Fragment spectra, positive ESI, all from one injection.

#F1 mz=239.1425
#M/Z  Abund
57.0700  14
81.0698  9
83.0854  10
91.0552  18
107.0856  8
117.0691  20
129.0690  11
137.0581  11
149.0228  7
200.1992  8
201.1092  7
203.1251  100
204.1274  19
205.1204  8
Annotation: Fragments with one fitting formula: 129.0690 C10H9+, 117.0691 C9H9+, 107.0856 C8H11+, 83.0854 C6H11+, 81.0698 C6H9+, 57.0700 C4H9+. Elutes at 8.0 min.

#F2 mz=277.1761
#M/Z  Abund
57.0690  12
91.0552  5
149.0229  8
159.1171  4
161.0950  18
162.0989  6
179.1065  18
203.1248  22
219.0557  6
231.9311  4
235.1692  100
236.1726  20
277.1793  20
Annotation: Fragments with one fitting formula: 57.0690 C4H9+. Formula candidates: C17H25O3+ 0.30. Elutes at 8.1 min.

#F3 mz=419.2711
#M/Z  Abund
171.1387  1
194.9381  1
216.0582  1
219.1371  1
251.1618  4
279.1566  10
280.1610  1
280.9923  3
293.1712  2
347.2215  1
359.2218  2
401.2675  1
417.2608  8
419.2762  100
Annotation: Fragments with one fitting formula: 171.1387 C10H19O2+. Elutes at 8.2 min.

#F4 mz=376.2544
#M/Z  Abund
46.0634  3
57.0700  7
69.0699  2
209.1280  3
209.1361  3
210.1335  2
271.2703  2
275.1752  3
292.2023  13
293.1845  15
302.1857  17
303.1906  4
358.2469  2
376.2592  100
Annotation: [M+H]+ of C21H33N3O3, probably CC(C)(C)C(=O)Nc1cc(NC(=O)C(C)(C)C)cc(NC(=O)C(C)(C)C)c1. Elutes at 8.3 min.
Peak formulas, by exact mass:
m/z 376.2592 precursor
m/z 358.2469 C21H32N3O2+
m/z 302.1857 C17H24N3O2+
m/z 293.1845 C16H25N2O3+
m/z 292.2023 C16H26N3O2+ from *Nc1cc(NC(=O)C(C)(C)C)cc(NC(=O)C(C)(C)C)c1
m/z 275.1752 C16H23N2O2+ from *c1cc(NC(=O)C(C)(C)C)cc(NC(=O)C(C)(C)C)c1
m/z 209.1280 C11H17N2O2+
m/z 69.0699 C5H9+
m/z 57.0700 C4H9+ from *C(C)(C)C
Ranked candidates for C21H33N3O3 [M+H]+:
CC(C)(C)C(=O)Nc1cc(NC(=O)C(C)(C)C)cc(NC(=O)C(C)(C)C)c1 (73%)
none of these (27%)

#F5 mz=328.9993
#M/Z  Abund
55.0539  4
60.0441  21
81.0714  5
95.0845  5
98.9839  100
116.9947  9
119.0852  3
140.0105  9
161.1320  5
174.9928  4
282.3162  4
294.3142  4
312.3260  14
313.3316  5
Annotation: [M+K]+ of C10H14N2O4S2; best candidate, uncertain: sultiame, NS(=O)(=O)c1ccc(N2CCCCS2(=O)=O)cc1. Likely class: Benzene and substituted derivatives. Elutes at 8.4 min.
Peak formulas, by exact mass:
m/z 140.0105 C4H7KNO2+
m/z 116.9947 C2H6KO3+
m/z 98.9839 C2H4KO2+
m/z 95.0845 C7H11+
m/z 60.0441 C2H6NO+
m/z 55.0539 C4H7+
Ranked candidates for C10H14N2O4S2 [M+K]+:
sultiame, NS(=O)(=O)c1ccc(N2CCCCS2(=O)=O)cc1 (58%)
none of these (42%)

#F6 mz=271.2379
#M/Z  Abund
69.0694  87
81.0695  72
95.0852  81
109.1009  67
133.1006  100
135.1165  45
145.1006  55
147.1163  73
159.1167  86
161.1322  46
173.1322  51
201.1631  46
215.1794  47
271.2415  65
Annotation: Tentative composition C20H31+. Elutes at 8.7 min.
Peak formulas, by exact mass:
m/z 271.2415 precursor
m/z 215.1794 C16H23+
m/z 201.1631 C15H21+
m/z 173.1322 C13H17+
m/z 161.1322 C12H17+
m/z 159.1167 C12H15+
m/z 147.1163 C11H15+
m/z 145.1006 C11H13+
m/z 135.1165 C10H15+
m/z 133.1006 C10H13+
m/z 109.1009 C8H13+
m/z 95.0852 C7H11+
m/z 81.0695 C6H9+
m/z 69.0694 C5H9+

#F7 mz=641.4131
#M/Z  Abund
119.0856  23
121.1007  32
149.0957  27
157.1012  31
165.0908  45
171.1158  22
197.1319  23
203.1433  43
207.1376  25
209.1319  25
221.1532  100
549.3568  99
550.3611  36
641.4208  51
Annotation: Fragments with one fitting formula: 157.1012 C12H13+, 121.1007 C9H13+, 119.0856 C9H11+. Formula candidates: C35H62O8P+ 0.36; C42H57O5+ 0.18. Elutes at 8.7 min.

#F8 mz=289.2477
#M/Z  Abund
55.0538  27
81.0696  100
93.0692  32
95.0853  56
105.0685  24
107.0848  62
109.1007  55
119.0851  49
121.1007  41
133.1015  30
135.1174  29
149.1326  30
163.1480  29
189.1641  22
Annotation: Tentative composition C20H33O+. Elutes at 8.8 min.
Peak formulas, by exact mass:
m/z 189.1641 C14H21+
m/z 163.1480 C12H19+
m/z 149.1326 C11H17+
m/z 135.1174 C10H15+
m/z 133.1015 C10H13+
m/z 121.1007 C9H13+
m/z 119.0851 C9H11+
m/z 109.1007 C8H13+
m/z 107.0848 C8H11+
m/z 95.0853 C7H11+
m/z 93.0692 C7H9+
m/z 81.0696 C6H9+
m/z 55.0538 C4H7+

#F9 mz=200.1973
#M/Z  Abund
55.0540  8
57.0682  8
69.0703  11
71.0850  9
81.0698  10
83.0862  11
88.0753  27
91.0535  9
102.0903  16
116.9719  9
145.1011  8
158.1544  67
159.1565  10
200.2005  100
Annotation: C12H26NO+; most likely C12H25NO as [M+H]+. No structure assigned. Elutes at 8.8 min.
Peak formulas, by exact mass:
m/z 200.2005 precursor
m/z 158.1544 C9H20NO+
m/z 102.0903 C5H12NO+
m/z 88.0753 C4H10NO+
m/z 83.0862 C6H11+
m/z 81.0698 C6H9+
m/z 71.0850 C5H11+
m/z 69.0703 C5H9+
m/z 55.0540 C4H7+

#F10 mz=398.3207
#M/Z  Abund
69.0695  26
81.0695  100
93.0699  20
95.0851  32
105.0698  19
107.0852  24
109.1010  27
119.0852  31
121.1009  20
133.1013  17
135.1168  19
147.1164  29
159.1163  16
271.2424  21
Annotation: Fragments with one fitting formula: 159.1163 C12H15+, 147.1164 C11H15+, 135.1168 C10H15+, 133.1013 C10H13+, 121.1009 C9H13+, 119.0852 C9H11+, 109.1010 C8H13+, 107.0852 C8H11+, 105.0698 C8H9+, 95.0851 C7H11+, 93.0699 C7H9+, 81.0695 C6H9+, 69.0695 C5H9+. Elutes at 8.9 min.

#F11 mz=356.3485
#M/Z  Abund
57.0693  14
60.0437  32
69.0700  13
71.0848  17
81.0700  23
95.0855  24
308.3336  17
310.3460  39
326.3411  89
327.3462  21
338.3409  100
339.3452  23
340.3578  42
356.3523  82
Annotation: C22H46NO2+; most likely C22H45NO2 as [M+H]+. No structure assigned. This scan alone may not settle the call. Elutes at 9.0 min.
Peak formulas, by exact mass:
m/z 356.3523 precursor
m/z 338.3409 C22H44NO+
m/z 326.3411 C21H44NO+
m/z 310.3460 C21H44N+
m/z 95.0855 C7H11+
m/z 81.0700 C6H9+
m/z 71.0848 C5H11+
m/z 69.0700 C5H9+
m/z 60.0437 C2H6NO+
m/z 57.0693 C4H9+
Ranked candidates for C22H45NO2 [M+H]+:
2-amino-1-hydroxydocosan-3-one, CCCCCCCCCCCCCCCCCCCC(=O)C(N)CO (15%)
none of these (85%)

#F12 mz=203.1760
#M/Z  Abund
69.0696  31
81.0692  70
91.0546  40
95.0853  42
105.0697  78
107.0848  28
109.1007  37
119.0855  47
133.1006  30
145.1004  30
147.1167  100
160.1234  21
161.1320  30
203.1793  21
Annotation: Fragments with one fitting formula: 109.1007 C8H13+, 95.0853 C7H11+, 81.0692 C6H9+, 69.0696 C5H9+. Elutes at 9.1 min.

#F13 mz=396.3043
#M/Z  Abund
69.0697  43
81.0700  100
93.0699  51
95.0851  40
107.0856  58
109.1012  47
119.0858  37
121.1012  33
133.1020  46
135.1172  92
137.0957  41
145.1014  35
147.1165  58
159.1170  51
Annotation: Fragments with one fitting formula: 159.1170 C12H15+, 147.1165 C11H15+, 145.1014 C11H13+, 135.1172 C10H15+, 133.1020 C10H13+, 121.1012 C9H13+, 119.0858 C9H11+, 109.1012 C8H13+, 107.0856 C8H11+, 95.0851 C7H11+, 93.0699 C7H9+, 81.0700 C6H9+, 69.0697 C5H9+. Elutes at 9.2 min.

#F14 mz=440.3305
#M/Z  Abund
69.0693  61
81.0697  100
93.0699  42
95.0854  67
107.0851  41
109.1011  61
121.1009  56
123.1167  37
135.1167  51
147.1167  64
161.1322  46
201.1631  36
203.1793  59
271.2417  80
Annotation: Fragments with one fitting formula: 161.1322 C12H17+, 147.1167 C11H15+, 135.1167 C10H15+, 123.1167 C9H15+, 121.1009 C9H13+, 109.1011 C8H13+, 107.0851 C8H11+, 95.0854 C7H11+, 93.0699 C7H9+, 81.0697 C6H9+, 69.0693 C5H9+. Formula candidates: C32H42N+ 0.26. Elutes at 9.3 min.

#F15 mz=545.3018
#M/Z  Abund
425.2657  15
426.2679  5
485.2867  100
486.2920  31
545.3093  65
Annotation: Tentative composition C29H46NaO8+. Elutes at 9.5 min.
Peak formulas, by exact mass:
m/z 545.3093 precursor
m/z 485.2867 C27H42NaO6+
Ranked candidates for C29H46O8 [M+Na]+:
COC(=O)CCC(C)C1CCC2C3C(O)C(O)C4CC(OC(C)=O)CCC4(C)C3CC(OC(C)=O)C12C (14%)
COCOC1CCC2(C)C(C1)CC(OC(C)=O)C1C2CC(OC(C)=O)C2(C)C1CCC2C1(C)OCCO1 (6%)
COC(=O)CCC(C)C1CCC2C3C(OC(C)=O)CC4CC(O)CC(O)C4(C)C3CC(OC(C)=O)C12C (5%)
COC(=O)CCC(C)C1(O)CCC2C3C(OC(C)=O)CC4(O)CC(OC(C)=O)CCC4(C)C3CCC21C (4%)
none of these (71%)

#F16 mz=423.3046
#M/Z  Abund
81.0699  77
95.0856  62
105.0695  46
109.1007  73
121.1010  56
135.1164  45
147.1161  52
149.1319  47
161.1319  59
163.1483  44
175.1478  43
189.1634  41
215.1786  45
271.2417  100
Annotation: Fragments with one fitting formula: 163.1483 C12H19+, 161.1319 C12H17+, 149.1319 C11H17+, 147.1161 C11H15+, 135.1164 C10H15+, 121.1010 C9H13+, 109.1007 C8H13+, 105.0695 C8H9+, 95.0856 C7H11+, 81.0699 C6H9+. Formula candidates: C23H44NaO5+ 0.09. Elutes at 9.5 min.

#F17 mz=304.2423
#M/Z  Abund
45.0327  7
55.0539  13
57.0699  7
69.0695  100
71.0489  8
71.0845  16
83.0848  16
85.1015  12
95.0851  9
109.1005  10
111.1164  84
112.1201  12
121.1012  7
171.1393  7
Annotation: Fragments with one fitting formula: 111.1164 C8H15+, 95.0851 C7H11+, 85.1015 C6H13+, 83.0848 C6H11+, 71.0845 C5H11+, 69.0695 C5H9+, 57.0699 C4H9+, 55.0539 C4H7+, 45.0327 C2H5O+. Elutes at 9.8 min.

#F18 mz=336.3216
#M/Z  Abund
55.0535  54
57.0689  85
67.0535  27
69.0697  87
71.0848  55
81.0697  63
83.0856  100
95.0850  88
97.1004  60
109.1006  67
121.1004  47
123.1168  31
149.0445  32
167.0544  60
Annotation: Tentatively the lipid FA 22:2 amide (C22H41NO, [M+H]+). Elutes at 9.8 min.
Peak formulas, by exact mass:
m/z 123.1168 C9H15+
m/z 121.1004 C9H13+
m/z 109.1006 C8H13+
m/z 97.1004 C7H13+
m/z 95.0850 C7H11+
m/z 83.0856 C6H11+
m/z 81.0697 C6H9+
m/z 71.0848 C5H11+
m/z 69.0697 C5H9+
m/z 67.0535 C5H7+
m/z 57.0689 C4H9+
m/z 55.0535 C4H7+

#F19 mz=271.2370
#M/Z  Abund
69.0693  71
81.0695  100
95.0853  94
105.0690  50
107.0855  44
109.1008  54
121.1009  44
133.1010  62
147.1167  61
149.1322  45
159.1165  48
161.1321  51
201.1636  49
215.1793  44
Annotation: Tentative composition C20H31+. Elutes at 9.9 min.
Peak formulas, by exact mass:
m/z 215.1793 C16H23+
m/z 201.1636 C15H21+
m/z 161.1321 C12H17+
m/z 159.1165 C12H15+
m/z 149.1322 C11H17+
m/z 147.1167 C11H15+
m/z 133.1010 C10H13+
m/z 121.1009 C9H13+
m/z 109.1008 C8H13+
m/z 107.0855 C8H11+
m/z 105.0690 C8H9+
m/z 95.0853 C7H11+
m/z 81.0695 C6H9+
m/z 69.0693 C5H9+

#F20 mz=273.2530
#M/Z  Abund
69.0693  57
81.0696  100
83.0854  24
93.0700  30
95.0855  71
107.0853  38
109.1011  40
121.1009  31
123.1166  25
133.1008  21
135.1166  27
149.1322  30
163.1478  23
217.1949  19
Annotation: Fragments with one fitting formula: 83.0854 C6H11+, 81.0696 C6H9+, 69.0693 C5H9+. Formula candidates: C15H33N2O2+ 0.10. Elutes at 10.1 min.

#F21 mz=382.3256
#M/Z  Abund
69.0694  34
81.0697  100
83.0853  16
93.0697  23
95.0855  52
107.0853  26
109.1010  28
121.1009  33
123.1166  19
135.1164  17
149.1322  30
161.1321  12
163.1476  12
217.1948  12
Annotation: C23H44NO3+; most likely C23H40O3 as [M+NH4]+. No structure assigned. Elutes at 10.1 min.
Peak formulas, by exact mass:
m/z 163.1476 C12H19+
m/z 161.1321 C12H17+
m/z 149.1322 C11H17+
m/z 135.1164 C10H15+
m/z 123.1166 C9H15+
m/z 121.1009 C9H13+
m/z 109.1010 C8H13+
m/z 107.0853 C8H11+
m/z 95.0855 C7H11+
m/z 93.0697 C7H9+
m/z 83.0853 C6H11+
m/z 81.0697 C6H9+
m/z 69.0694 C5H9+

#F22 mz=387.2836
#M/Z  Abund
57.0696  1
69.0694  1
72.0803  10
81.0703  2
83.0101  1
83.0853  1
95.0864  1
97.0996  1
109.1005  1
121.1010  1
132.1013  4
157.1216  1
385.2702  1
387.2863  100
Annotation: Tentative composition C23H40NaO3+. Another ion of the same compound would help confirm this. Elutes at 10.1 min.

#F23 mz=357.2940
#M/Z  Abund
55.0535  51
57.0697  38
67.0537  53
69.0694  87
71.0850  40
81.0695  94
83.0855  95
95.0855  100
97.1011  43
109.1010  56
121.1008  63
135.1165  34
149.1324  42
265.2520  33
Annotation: Fragments with one fitting formula: 149.1324 C11H17+, 135.1165 C10H15+, 121.1008 C9H13+, 109.1010 C8H13+, 97.1011 C7H13+, 95.0855 C7H11+, 83.0855 C6H11+, 81.0695 C6H9+, 71.0850 C5H11+, 69.0694 C5H9+, 67.0537 C5H7+, 57.0697 C4H9+, 55.0535 C4H7+. Elutes at 10.3 min.

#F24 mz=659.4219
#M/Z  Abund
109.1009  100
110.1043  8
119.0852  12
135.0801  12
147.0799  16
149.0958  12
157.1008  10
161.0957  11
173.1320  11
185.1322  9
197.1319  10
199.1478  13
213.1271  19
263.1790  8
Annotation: [M+H]+ of C42H58O6, probably Fucoxanthin, CC(=O)OC1CC(C)(C)C(=C=CC(C)=CC=CC(C)=CC=CC=C(C)C=CC=C(C)C(=O)CC23OC2(C)CC(O)CC3(C)C)C(C)(O)C1. Likely class: Prenol lipids. Elutes at 10.3 min.
Peak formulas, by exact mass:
m/z 263.1790 C20H23+
m/z 213.1271 C15H17O+
m/z 199.1478 C15H19+
m/z 197.1319 C15H17+
m/z 185.1322 C14H17+
m/z 173.1320 C13H17+
m/z 161.0957 C11H13O+
m/z 157.1008 C12H13+
m/z 149.0958 C10H13O+
m/z 147.0799 C10H11O+
m/z 135.0801 C9H11O+
m/z 119.0852 C9H11+
m/z 109.1009 C8H13+
Ranked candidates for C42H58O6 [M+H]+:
Fucoxanthin, CC(=O)OC1CC(C)(C)C(=C=CC(C)=CC=CC(C)=CC=CC=C(C)C=CC=C(C)C(=O)CC23OC2(C)CC(O)CC3(C)C)C(C)(O)C1 (87%)
none of these (13%)

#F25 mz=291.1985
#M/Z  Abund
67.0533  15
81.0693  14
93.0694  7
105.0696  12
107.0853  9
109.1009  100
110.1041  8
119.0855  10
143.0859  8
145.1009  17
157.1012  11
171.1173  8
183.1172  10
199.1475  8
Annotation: Fragments with one fitting formula: 81.0693 C6H9+, 67.0533 C5H7+. Elutes at 10.3 min.

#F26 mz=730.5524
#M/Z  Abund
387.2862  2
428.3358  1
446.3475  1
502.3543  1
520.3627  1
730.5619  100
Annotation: Composition C44H76NO7+; not identified further. Likely class: Glycerolipids. Elutes at 10.4 min.
Peak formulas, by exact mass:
m/z 730.5619 precursor
m/z 520.3627 C30H50NO6+
m/z 502.3543 C30H48NO5+
m/z 446.3475 C24H48NO6+
m/z 428.3358 C24H46NO5+

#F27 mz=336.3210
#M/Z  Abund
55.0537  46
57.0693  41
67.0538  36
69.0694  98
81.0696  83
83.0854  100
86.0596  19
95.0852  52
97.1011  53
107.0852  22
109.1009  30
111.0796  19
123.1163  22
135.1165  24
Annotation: Tentatively the lipid FA 22:2 amide (C22H41NO, [M+H]+). Elutes at 10.8 min.
Peak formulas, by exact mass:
m/z 135.1165 C10H15+
m/z 123.1163 C9H15+
m/z 111.0796 C7H11O+
m/z 109.1009 C8H13+
m/z 107.0852 C8H11+
m/z 97.1011 C7H13+
m/z 95.0852 C7H11+
m/z 86.0596 C4H8NO+
m/z 83.0854 C6H11+
m/z 81.0696 C6H9+
m/z 69.0694 C5H9+
m/z 67.0538 C5H7+
m/z 57.0693 C4H9+
m/z 55.0537 C4H7+

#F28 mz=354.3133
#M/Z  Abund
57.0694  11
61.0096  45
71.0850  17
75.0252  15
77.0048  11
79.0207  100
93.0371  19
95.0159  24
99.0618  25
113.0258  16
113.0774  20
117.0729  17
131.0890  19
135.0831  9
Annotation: Fragments with one fitting formula: 71.0850 C5H11+, 57.0694 C4H9+. Elutes at 10.9 min.

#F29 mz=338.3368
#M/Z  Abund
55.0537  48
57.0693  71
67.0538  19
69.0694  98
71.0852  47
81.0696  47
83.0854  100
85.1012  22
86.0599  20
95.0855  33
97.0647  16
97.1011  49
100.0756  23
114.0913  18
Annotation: Tentatively the lipid FA 22:1 amide (C22H43NO, [M+H]+). Elutes at 11.1 min.
Peak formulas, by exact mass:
m/z 114.0913 C6H12NO+
m/z 100.0756 C5H10NO+
m/z 97.1011 C7H13+
m/z 97.0647 C6H9O+
m/z 95.0855 C7H11+
m/z 86.0599 C4H8NO+
m/z 85.1012 C6H13+
m/z 83.0854 C6H11+
m/z 81.0696 C6H9+
m/z 71.0852 C5H11+
m/z 69.0694 C5H9+
m/z 67.0538 C5H7+
m/z 57.0693 C4H9+
m/z 55.0537 C4H7+

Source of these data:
Organism: Taonia atomaria
Instrument: LCMS q-Tof
Preparation in this study: Fronds dipped 5 s in methanol; UHPLC (Kinetex phenylhexyl) with Bruker QToF Impact II, positive ESI; XCMS processing.
This injection: material: algal surface extract; extract: methanol, 5 s dip
Dataset: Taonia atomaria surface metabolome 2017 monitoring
